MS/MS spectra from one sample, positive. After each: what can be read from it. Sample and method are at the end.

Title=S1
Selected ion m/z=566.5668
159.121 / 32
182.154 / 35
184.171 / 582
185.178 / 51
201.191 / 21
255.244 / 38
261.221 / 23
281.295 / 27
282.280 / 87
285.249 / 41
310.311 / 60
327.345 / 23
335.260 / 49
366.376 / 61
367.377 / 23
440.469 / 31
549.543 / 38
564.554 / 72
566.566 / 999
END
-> Tentative formulas, best first: C35H72N3O2+ (64% of fragment height). tR 589 s.

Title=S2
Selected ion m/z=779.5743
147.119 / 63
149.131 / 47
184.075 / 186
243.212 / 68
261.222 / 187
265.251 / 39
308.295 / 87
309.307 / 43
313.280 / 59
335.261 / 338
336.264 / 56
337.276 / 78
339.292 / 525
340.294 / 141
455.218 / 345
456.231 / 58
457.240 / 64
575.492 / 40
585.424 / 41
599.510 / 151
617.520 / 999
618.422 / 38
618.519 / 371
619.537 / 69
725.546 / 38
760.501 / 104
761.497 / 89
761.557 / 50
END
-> Mass differences fit C6H10O5 to 617.520, C6H12O6 to 599.510. tR 570 s.

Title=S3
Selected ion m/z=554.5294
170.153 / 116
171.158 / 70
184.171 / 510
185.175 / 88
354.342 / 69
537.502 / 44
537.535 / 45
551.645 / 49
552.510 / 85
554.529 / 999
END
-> Tentative formulas, best first: C38H68NO+ (33% of fragment height). Assuming C38H68NO+: fragment formulas: 537.502 C38H65O+, 184.171 C11H22NO+. tR 507 s.

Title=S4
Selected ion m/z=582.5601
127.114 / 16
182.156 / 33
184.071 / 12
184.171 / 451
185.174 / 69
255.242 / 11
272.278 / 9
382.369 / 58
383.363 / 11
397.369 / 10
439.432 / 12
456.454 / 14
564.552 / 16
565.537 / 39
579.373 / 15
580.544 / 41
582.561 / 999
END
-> Tentative formulas, best first: C40H72NO+ (57% of fragment height); C35H72N3O3+ (75% of fragment height). Assuming C40H72NO+: assigned ions: 565.537 C40H69O+, 184.171 C11H22NO+, 182.156 C11H20NO+. tR 545 s.

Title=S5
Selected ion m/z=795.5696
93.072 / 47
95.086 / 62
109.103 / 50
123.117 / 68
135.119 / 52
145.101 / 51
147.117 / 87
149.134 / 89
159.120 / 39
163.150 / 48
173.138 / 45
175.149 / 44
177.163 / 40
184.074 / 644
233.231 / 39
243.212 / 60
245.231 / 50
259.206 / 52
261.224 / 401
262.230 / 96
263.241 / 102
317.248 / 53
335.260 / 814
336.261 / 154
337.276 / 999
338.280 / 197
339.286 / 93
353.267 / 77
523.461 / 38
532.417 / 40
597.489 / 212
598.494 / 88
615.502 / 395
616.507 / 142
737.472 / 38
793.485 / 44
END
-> Mass differences fit C6H12O6 to 615.502. Low-mass fragments fit 149.134 C11H17+, 147.117 C11H15+, 145.101 C11H13+, 123.117 C9H15+, 95.086 C7H11+. tR 580 s.

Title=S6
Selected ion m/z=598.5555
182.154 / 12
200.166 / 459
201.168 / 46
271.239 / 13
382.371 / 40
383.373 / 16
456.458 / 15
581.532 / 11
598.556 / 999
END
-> Tentative composition C35H72N3O4+. (p = 0.50). tR 523 s.
Assigned peaks: 200.166: C11H22NO2+ | 382.371: C24H48NO2+ | 598.556: precursor

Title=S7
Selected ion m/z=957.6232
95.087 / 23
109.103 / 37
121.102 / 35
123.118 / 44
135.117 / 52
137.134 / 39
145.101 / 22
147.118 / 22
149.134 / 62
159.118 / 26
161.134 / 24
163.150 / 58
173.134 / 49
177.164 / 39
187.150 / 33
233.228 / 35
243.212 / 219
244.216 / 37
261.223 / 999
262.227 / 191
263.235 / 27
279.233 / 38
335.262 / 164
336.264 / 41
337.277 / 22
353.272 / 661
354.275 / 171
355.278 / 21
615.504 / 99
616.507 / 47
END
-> Low-mass fragments fit 163.150 C12H19+, 149.134 C11H17+, 135.117 C10H15+. tR 579 s.

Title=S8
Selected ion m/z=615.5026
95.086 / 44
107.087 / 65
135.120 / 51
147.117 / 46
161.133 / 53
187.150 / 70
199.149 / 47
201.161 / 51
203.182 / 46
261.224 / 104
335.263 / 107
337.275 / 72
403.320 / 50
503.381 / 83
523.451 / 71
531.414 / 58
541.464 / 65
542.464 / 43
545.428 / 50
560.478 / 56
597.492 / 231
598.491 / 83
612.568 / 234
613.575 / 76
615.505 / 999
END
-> Composition C39H67O5+; not identified further. Class: Glycerolipids. A better scan would help confirm this. (p = 0.97). tR 547 s.
Assigned peaks: 95.086: C7H11+ | 107.087: C8H11+ | 147.117: C11H15+ | 161.133: C12H17+ | 187.150: C14H19+ | 199.149: C15H19+ | 261.224: C18H29O+ | 337.275: C21H37O3+ | 403.320: C26H43O3+ | 523.451: C36H59O2+ (loss of C3H8O3) | 541.464: C36H61O3+ (loss of C3H6O2) | 597.492: C39H65O4+ (loss of H2O) | 615.505: precursor

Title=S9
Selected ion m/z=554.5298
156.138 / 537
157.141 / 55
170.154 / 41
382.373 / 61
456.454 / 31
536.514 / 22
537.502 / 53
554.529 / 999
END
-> Tentative formulas, best first: C38H68NO+ (68% of fragment height). Assuming C38H68NO+: fragment formulas: 537.502 C38H65O+, 456.454 C32H58N+, 170.154 C10H20NO+, 156.138 C9H18NO+. tR 515 s.

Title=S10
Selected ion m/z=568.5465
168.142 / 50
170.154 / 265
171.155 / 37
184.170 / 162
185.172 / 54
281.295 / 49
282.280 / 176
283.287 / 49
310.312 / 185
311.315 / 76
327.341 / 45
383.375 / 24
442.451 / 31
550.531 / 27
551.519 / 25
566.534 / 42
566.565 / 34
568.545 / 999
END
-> Tentative formulas, best first: C39H70NO+ (58% of fragment height); C34H70N3O3+ (65% of fragment height). If right, neutral C39H69NO, [M+H]+. Assuming C39H70NO+: peaks explained: 551.519 C39H67O+, 310.312 C20H40NO+, 282.280 C18H36NO+, 184.170 C11H22NO+, 170.154 C10H20NO+. tR 526 s.

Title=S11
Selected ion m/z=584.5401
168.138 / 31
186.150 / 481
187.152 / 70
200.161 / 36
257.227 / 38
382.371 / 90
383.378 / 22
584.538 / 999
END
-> Tentative formulas, best first: C39H70NO2+ (77% of fragment height). If right, neutral C39H69NO2, [M+H]+. Assuming C39H70NO2+: fragments: 382.371 C24H48NO2+, 257.227 C19H29+, 186.150 C10H20NO2+, 168.138 C10H18NO+. tR 508 s.

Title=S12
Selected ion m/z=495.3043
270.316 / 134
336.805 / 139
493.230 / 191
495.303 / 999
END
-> Composition C29H45NaO3P+; not identified further. Another ion of the same compound would help confirm this. tR 592 s.

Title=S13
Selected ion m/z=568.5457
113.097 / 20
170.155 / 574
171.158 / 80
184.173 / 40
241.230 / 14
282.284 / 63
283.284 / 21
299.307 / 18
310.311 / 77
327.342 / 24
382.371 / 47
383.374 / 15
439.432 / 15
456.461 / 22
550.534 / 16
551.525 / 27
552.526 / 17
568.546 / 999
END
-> Tentative formulas, best first: C39H70NO+ (52% of fragment height). If right, neutral C39H69NO, [M+H]+. Assuming C39H70NO+: fragment formulas: 551.525 C39H67O+, 310.311 C20H40NO+, 170.155 C10H20NO+. tR 527 s.

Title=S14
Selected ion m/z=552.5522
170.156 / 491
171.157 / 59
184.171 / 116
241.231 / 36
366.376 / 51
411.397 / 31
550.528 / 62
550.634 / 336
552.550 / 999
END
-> Tentative composition C34H70N3O2+. A better scan would help confirm this. tR 560 s.

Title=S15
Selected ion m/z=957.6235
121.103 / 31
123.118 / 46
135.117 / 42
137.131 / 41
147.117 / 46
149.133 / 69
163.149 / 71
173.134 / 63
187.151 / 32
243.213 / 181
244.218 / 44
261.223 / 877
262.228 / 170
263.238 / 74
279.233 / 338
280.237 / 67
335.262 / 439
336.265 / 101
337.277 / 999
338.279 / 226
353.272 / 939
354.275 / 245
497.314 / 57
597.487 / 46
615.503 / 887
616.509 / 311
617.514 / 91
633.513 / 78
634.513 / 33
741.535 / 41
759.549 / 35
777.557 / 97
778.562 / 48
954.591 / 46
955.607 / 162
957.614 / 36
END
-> Low-mass fragments fit 173.134 C13H17+, 163.149 C12H19+. tR 572 s.

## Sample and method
Source given for the study: food metagenome
Instrument: maXis
Study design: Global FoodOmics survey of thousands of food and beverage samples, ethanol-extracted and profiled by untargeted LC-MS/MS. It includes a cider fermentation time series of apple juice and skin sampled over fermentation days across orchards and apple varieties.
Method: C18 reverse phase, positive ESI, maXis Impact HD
Extract: ethanol-water
Material: food
Title: GFOP - Food - Plate1-26;28
